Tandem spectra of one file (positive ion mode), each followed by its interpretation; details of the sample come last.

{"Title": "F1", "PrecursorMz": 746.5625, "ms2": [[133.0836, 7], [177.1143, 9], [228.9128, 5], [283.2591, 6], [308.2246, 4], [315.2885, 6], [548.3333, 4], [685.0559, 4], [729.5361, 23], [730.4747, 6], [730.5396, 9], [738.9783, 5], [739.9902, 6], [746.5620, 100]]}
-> Precursor loses NH3 to 729.5361. Ion formula probably C37H80NO13+. Eluted at 406 s.

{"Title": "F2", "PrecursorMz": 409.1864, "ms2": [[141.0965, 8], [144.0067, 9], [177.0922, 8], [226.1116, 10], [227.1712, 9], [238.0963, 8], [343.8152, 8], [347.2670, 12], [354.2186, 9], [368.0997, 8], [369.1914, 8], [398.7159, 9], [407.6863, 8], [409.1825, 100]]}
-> Ion formula probably C19H30NaO8+. Another ion of the same compound would help confirm this. Eluted at 139 s.

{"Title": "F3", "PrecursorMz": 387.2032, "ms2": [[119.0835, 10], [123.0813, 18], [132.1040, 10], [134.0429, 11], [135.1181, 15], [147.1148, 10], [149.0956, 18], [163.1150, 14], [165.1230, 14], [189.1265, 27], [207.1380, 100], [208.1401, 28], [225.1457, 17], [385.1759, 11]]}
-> Precursor loses C6H12O6 to 207.1380. Peaks explained: 207.1380 C13H19O2+, 189.1265 C13H17O+. Ion C19H31O8+, likely [M+H]+ of C19H30O8; structure open. Confidence 0.72. Eluted at 143 s.
Ranked candidates for C19H30O8 [M+H]+: Citroside A, CC(=O)C=C=C1C(C)(C)CC(O)CC1(C)OC1OC(CO)C(O)C(O)C1O, p=0.13 | CC(=O)C=CC12OC1(C)CC(OC1OC(CO)C(O)C(O)C1O)CC2(C)C, p=0.06 | CC1=CC(=O)CC(C)(C)C1=CC(O)C(C)OC1OC(CO)C(O)C(O)C1O, p=0.04 | something else, p=0.77

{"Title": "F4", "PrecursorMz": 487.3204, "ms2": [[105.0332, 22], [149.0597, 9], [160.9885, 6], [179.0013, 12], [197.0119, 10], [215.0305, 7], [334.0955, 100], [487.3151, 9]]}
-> Ion formula probably C24H48NaO8+. Another ion of the same compound would help confirm this. Some main peaks are unassigned, so the spectrum may be mixed. Eluted at 320 s.

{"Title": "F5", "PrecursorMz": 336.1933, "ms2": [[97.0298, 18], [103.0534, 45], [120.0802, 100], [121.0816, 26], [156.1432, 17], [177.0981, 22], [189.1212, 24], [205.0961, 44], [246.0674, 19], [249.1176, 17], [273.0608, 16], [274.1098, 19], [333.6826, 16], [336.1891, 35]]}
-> Main product ions: 205.0961 C11H13N2O2+, 189.1212 C8H17N2O3+, 120.0802 C8H10N+, 103.0534 C8H7+. Ion formula probably C17H26N3O4+. Confidence 0.51. Eluted at 168 s.
Ranked candidates for C17H25N3O4 [M+H]+: Phe-Gly-Leu, CC(C)CC(NC(=O)CNC(=O)C(N)Cc1ccccc1)C(=O)O, p=0.24 | Gly-Phe-Leu, CC(C)CC(NC(=O)C(Cc1ccccc1)NC(=O)CN)C(=O)O, p=0.07 | Phe-Gly-Ile, CCC(C)C(NC(=O)CNC(=O)C(N)Cc1ccccc1)C(=O)O, p=0.06 | Gly-Phe-Ile, CCC(C)C(NC(=O)C(Cc1ccccc1)NC(=O)CN)C(=O)O, p=0.03 | something else, p=0.60

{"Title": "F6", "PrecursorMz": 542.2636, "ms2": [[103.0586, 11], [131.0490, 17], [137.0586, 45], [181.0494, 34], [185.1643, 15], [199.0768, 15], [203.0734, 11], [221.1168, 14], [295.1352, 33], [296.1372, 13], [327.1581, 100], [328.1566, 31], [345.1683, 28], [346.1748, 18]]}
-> Peaks explained: 295.1352 C12H23O8+, 181.0494 C9H9O4+, 137.0586 C8H9O2+. Ion formula probably C26H40NO11+. Confidence 0.59. Eluted at 175 s.

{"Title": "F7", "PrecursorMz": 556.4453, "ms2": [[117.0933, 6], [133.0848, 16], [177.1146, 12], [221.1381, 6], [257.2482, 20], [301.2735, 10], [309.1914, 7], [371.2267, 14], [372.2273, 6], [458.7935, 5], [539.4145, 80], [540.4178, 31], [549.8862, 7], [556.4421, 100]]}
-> Precursor loses NH3 to 539.4145. Fragments: 539.4145 C28H59O9+, 257.2482 C16H33O2+, 133.0848 C6H13O3+. [M+NH4]+ of C28H58O9; a weak lead is Octaethylene glycol monododecyl ether, CCCCCCCCCCCCOCCOCCOCCOCCOCCOCCOCCOCCO or something close to it. Likely class: Organooxygen compounds. Confidence 0.63. Eluted at 395 s.
Ranked candidates for C28H58O9 [M+NH4]+: Octaethylene glycol monododecyl ether, CCCCCCCCCCCCOCCOCCOCCOCCOCCOCCOCCOCCO, p=0.63 | something else, p=0.37

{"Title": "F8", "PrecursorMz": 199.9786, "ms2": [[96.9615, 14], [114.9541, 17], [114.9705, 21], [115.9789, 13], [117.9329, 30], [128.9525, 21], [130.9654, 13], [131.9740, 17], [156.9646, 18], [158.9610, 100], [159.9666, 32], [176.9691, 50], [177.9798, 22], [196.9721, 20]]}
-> Likely inorganic or metal-containing ion. Confidence 0.80. Eluted at 599 s.

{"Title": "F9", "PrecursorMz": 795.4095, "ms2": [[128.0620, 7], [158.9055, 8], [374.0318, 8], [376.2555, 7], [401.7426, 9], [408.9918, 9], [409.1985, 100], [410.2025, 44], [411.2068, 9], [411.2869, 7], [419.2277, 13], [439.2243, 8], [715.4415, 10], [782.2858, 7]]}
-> [2M+Na]+ of C23H30O5; best candidate, uncertain: CCOCC(O)COc1ccc(C(C)(C)c2ccc(OCC3CO3)cc2)cc1. Another ion of the same compound would help confirm this. Confidence 0.64. Eluted at 327 s.

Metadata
Sample origin: Homo sapiens
Acquired on: maXis
Study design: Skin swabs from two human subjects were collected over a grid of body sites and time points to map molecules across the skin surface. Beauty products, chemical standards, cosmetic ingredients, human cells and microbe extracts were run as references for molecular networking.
This injection: material: skin swab
Project: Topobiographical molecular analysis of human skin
